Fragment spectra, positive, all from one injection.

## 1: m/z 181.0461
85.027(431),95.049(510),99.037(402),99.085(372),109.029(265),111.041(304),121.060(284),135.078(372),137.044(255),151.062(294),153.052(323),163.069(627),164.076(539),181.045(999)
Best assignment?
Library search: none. Formula: undetermined. Losses from the precursor: CO to 153.052. By mass alone: 95.049 C6H7O+. tR 0.6 min.

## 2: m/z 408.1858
93.070(102) [C7H9+],167.072(999) [C12H9N+•],168.077(143),180.082(131),181.089(164) [C13H11N+•],193.041(137),211.095(645) [C11H15O4+ loss of C6H15NO6],212.100(202),225.067(137),225.109(780),229.107(984) [C11H17O5+ loss of C6H13NO5],244.081(111) [C10H14NO6+ loss of C7H16O4],303.089(105),406.174(108)
Identity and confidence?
Best ion formula, uncertain: C17H30NO10+. (p = 0.69). tR 0.7 min.

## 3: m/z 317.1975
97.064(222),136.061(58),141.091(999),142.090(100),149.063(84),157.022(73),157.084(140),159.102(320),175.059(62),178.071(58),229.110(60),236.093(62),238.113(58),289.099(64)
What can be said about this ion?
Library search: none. Formula: undetermined. By mass alone: 141.091 C8H13O2+. tR 1.0 min.

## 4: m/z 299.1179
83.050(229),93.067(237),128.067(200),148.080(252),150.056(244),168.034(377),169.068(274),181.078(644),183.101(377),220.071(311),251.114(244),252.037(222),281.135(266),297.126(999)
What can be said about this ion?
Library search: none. Formula: undetermined. Losses from the precursor: CH4S to 251.114. tR 1.1 min.

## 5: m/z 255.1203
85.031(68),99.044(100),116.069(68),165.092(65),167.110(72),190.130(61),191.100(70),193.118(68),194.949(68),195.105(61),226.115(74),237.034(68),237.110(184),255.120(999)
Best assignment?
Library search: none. Formula: undetermined. By mass alone: 99.044 C5H7O2+. tR 1.7 min.

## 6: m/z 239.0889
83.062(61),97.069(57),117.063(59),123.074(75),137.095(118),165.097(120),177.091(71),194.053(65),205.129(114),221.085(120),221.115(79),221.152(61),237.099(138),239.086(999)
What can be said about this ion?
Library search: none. Formula: undetermined. tR 1.9 min.

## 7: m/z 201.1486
93.067(46),97.065(217) [C6H9O+ loss of C5H12O2],99.080(253) [C6H11O+ loss of C5H10O2],129.072(54),147.085(57),153.125(101),154.089(109),161.066(51),165.127(182) [C11H17O+ loss of 2 H2O],167.109(74),183.138(999) [C11H19O2+ loss of H2O],184.147(104),185.060(55),201.150(207) [C11H21O3+ precursor]
Identity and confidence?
Likely formula C11H20O3 ([M+H]+, ion C11H21O3+). (p = 0.84). tR 2.1 min.
Possible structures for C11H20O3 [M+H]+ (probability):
9-acetyl pelargonic acid, CC(=O)CCCCCCCCC(=O)O: 0.10
none of these: 0.90

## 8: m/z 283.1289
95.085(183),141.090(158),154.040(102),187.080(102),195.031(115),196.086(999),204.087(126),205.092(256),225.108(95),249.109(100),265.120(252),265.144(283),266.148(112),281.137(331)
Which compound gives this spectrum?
Best ion formula, uncertain: C13H19N2O5+. The call may need more than this one scan. tR 2.4 min.

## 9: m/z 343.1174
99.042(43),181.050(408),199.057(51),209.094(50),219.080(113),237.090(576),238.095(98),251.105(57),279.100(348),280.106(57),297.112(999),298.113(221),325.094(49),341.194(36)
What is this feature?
Likely metal adduct ion. (p = 0.54). tR 2.7 min.

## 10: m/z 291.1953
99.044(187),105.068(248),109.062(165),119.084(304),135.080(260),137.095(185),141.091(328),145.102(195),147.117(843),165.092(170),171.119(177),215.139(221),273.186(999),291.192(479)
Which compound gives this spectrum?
The ion is C18H27O3+. tR 3.4 min.

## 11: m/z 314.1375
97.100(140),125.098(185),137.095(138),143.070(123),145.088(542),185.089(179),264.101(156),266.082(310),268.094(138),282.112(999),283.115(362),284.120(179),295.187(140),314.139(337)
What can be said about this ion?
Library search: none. Formula: undetermined. Losses from the precursor: C2H6O to 268.094. By mass alone: 143.070 C7H11O3+, 137.095 C9H13O+, 97.100 C7H13+. tR 3.8 min.

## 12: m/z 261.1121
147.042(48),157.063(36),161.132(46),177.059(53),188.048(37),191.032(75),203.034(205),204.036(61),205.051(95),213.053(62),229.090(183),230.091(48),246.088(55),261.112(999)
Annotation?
The ion is C15H17O4+. tR 4.7 min.

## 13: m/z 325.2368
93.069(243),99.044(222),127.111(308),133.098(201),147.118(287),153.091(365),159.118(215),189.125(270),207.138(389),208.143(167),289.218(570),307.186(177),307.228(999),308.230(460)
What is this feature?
Best ion formula, uncertain: C19H33O4+. tR 4.8 min.

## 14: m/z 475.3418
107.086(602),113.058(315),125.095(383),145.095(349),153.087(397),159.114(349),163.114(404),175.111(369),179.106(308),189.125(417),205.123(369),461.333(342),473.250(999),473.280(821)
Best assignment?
The ion is C29H47O5+. Some main peaks are unassigned, so the spectrum may be mixed. tR 5.0 min.

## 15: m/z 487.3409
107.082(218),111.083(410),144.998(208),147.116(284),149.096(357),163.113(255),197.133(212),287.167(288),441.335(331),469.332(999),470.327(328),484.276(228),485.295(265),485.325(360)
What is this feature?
The ion is C30H47O5+. tR 5.0 min.

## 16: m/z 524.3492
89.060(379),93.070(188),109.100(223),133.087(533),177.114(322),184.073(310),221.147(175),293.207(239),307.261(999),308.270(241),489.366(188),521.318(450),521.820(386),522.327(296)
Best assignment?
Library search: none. Formula: undetermined. By mass alone: 93.070 C7H9+, 89.060 C4H9O2+. Possible markers: 89.060 (polyethylene glycol unit). tR 5.9 min.

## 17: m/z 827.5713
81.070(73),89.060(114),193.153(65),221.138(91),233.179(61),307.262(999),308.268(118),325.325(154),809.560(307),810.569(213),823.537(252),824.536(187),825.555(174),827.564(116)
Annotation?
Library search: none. Formula: undetermined. Losses from the precursor: H2O to 809.560. By mass alone: 89.060 C4H9O2+. tR 5.9 min.

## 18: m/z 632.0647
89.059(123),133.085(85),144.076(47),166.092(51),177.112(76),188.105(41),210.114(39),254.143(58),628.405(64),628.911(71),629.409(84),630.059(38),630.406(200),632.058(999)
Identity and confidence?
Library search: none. Formula: undetermined. By mass alone: 144.076 C5H10N3O2+, 89.059 C4H9O2+. Possible markers: 89.059 (polyethylene glycol unit). tR 7.2 min.

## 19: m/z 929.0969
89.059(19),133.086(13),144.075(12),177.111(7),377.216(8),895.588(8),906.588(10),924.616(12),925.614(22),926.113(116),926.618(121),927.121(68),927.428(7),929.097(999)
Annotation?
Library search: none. Formula: undetermined. By mass alone: 133.086 C6H13O3+, 89.059 C4H9O2+. Possible markers: 89.059 (polyethylene glycol unit). tR 7.8 min.

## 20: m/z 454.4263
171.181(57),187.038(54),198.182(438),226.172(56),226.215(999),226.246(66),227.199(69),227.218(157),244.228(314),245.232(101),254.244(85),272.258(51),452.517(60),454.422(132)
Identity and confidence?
Best ion formula, uncertain: C28H56NO3+. tR 9.0 min.

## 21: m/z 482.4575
226.216(999) [C14H28NO+],227.221(186),244.225(534),245.233(63),254.248(60),267.126(33),272.252(34),300.281(53)
Identity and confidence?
Best ion formula, uncertain: C30H60NO3+. The call may need more than this one scan. (p = 0.64). tR 9.5 min.

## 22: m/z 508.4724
97.063(66),167.084(68),219.224(73),226.216(999) [C14H28NO+],227.212(187),239.115(83),244.227(391) [C14H30NO2+],245.228(91),254.252(159),309.293(96),346.797(81),375.023(114),505.319(73),506.014(78)
Identity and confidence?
Probably Cer 32:2;O2, C32H61NO3, as [M+H]+. (p = 0.75). tR 9.5 min.
